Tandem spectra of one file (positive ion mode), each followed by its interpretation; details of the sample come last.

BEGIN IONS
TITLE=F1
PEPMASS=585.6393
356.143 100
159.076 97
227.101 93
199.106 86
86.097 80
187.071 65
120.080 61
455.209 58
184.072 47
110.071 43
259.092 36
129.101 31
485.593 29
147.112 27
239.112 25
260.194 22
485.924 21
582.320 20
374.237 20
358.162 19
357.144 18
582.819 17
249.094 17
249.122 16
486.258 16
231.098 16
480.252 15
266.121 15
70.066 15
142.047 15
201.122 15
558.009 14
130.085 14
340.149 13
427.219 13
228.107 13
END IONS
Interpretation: Fragments with one fitting formula: 147.112 C6H15N2O2+, 86.097 C5H12N+, 70.066 C4H8N+. Formula: undetermined. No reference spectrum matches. Retention 4.5 min.

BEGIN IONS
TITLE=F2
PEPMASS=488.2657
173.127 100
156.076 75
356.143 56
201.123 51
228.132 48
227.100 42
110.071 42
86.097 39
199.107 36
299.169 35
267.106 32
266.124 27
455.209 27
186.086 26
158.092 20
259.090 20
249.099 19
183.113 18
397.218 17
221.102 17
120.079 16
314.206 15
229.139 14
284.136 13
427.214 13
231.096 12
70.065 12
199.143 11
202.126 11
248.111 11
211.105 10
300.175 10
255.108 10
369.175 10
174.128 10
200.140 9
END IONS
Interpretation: Fragments with one fitting formula: 86.097 C5H12N+, 70.065 C4H8N+. Formula: undetermined. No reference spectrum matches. Retention 4.4 min.

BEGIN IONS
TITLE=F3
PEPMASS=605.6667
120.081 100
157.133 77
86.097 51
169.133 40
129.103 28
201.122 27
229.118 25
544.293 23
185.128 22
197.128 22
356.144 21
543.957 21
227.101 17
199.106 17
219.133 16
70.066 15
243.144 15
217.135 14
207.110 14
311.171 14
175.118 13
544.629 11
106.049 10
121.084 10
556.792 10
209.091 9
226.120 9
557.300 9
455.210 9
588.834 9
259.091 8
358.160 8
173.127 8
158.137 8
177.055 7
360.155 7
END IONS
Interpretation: Fragments with one fitting formula: 106.049 C3H8NO3+, 86.097 C5H12N+, 70.066 C4H8N+. Formula: undetermined. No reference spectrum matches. Retention 4.3 min.

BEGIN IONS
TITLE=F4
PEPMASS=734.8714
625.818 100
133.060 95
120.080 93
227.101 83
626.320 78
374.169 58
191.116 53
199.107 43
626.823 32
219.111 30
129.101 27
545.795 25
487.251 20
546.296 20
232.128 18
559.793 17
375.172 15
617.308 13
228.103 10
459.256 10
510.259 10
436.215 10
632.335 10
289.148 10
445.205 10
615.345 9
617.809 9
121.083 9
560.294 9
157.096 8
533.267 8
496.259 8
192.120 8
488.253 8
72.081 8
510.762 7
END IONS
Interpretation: Fragments with one fitting formula: 72.081 C4H10N+. Formula: undetermined. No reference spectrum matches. Retention 4.5 min.

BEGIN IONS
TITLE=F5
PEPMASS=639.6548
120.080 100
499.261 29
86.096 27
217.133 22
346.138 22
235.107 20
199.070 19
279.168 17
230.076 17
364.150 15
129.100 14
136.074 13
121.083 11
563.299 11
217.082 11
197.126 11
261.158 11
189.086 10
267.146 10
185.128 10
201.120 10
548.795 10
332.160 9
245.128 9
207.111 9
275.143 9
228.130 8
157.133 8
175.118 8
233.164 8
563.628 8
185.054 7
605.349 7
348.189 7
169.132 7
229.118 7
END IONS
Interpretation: Fragments with one fitting formula: 86.096 C5H12N+. Formula: undetermined. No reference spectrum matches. Retention 4.5 min.

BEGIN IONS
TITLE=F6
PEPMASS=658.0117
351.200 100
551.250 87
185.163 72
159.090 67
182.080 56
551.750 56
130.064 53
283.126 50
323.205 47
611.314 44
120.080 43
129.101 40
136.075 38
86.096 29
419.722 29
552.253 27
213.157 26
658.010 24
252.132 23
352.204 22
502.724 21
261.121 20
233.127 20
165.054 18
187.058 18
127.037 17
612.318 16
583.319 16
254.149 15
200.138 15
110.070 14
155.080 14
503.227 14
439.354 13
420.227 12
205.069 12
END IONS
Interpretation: Fragments with one fitting formula: 86.096 C5H12N+. Formula: undetermined. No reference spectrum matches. Retention 4.6 min.

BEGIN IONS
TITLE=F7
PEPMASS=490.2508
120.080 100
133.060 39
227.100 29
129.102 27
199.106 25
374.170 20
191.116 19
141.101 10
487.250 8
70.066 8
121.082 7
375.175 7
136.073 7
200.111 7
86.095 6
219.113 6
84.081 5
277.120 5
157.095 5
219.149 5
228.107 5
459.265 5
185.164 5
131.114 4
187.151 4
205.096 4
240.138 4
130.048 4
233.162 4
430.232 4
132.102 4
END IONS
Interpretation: Fragments with one fitting formula: 86.095 C5H12N+, 84.081 C5H10N+, 70.066 C4H8N+. Formula: undetermined. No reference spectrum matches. Retention 4.6 min.

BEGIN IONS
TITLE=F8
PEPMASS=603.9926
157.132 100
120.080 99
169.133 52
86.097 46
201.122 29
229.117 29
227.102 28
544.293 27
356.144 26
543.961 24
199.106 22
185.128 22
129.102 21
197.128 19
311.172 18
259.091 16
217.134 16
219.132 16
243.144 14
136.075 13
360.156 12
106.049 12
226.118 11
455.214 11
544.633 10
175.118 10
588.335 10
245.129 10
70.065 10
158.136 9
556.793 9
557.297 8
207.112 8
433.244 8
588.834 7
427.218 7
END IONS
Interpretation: Fragments with one fitting formula: 106.049 C3H8NO3+, 86.097 C5H12N+, 70.065 C4H8N+. Formula: undetermined. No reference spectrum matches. Retention 4.3 min.

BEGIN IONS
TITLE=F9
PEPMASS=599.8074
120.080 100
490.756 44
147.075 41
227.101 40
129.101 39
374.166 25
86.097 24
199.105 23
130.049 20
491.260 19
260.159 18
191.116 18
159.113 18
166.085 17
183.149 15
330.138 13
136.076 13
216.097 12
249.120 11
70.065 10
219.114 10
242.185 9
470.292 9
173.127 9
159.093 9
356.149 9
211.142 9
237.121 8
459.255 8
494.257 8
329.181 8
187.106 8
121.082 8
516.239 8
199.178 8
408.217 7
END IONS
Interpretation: Fragments with one fitting formula: 147.075 C5H11N2O3+, 86.097 C5H12N+, 70.065 C4H8N+. Formula: undetermined. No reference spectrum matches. Retention 4.5 min.

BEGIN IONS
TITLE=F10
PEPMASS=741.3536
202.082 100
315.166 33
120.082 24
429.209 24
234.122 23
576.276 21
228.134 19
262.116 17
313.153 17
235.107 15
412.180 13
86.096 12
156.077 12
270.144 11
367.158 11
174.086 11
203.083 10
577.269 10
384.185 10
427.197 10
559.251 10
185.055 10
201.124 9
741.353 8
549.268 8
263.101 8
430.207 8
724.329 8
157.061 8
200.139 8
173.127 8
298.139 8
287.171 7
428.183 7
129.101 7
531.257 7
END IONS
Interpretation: Fragments with one fitting formula: 86.096 C5H12N+. Ranked ion formulas (unconfirmed): C34H53N4O14+ (score 0.10, explains 100%). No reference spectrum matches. Retention 4.3 min.

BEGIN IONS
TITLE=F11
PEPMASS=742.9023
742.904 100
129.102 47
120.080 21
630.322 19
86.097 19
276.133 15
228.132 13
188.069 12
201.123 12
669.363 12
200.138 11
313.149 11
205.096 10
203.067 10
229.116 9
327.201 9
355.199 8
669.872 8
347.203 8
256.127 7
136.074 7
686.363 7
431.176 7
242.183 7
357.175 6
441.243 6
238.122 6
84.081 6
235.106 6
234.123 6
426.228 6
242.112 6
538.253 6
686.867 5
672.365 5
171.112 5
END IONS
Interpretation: Fragments with one fitting formula: 86.097 C5H12N+, 84.081 C5H10N+. Formula: undetermined. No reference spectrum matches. Retention 4.5 min.

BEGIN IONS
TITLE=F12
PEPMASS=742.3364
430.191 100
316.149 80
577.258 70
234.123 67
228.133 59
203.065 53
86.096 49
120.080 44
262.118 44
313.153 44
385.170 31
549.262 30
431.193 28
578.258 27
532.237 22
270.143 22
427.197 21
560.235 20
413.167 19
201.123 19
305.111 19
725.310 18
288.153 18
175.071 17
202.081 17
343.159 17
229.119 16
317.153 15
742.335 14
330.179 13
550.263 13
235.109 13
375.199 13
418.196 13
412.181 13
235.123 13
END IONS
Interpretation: Losses from the precursor: NH3 to 725.310. Fragments with one fitting formula: 86.096 C5H12N+. Ranked ion formulas (unconfirmed): C41H48N3O10+ (score 0.09, explains 100%); C34H52N3O15+ (score 0.09, explains 100%). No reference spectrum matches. Retention 4.4 min.

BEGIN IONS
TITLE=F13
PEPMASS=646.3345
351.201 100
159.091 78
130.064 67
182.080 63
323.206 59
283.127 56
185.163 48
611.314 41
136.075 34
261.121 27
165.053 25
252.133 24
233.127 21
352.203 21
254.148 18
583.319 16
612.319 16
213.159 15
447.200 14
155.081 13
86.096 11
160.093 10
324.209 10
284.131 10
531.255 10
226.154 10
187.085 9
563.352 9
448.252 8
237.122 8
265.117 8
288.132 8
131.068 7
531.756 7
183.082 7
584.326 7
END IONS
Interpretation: Fragments with one fitting formula: 86.096 C5H12N+. Formula: undetermined. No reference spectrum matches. Retention 4.6 min.

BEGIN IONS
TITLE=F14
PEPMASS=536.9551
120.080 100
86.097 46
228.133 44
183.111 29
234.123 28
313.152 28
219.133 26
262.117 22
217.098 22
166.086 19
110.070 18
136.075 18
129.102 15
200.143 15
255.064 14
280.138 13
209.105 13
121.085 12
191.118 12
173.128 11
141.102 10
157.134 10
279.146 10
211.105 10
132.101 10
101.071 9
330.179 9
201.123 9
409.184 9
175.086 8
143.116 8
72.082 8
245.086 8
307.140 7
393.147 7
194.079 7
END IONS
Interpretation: Fragments with one fitting formula: 101.071 C4H9N2O+, 86.097 C5H12N+, 72.082 C4H10N+. Formula: undetermined. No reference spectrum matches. Retention 4.4 min.

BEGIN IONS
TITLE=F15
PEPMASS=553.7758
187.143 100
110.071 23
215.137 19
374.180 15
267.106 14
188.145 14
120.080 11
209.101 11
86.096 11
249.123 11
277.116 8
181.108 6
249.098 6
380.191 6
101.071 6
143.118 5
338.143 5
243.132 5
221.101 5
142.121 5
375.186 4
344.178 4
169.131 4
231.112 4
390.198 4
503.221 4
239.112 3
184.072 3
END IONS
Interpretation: Fragments with one fitting formula: 101.071 C4H9N2O+, 86.096 C5H12N+. Formula: undetermined. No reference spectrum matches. Retention 4.5 min.

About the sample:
Source given for the study: food metagenome
Mass spectrometer: maXis
Method: dilution 1x
Material: soylent
Study: GFOP - subsets - Qemistree
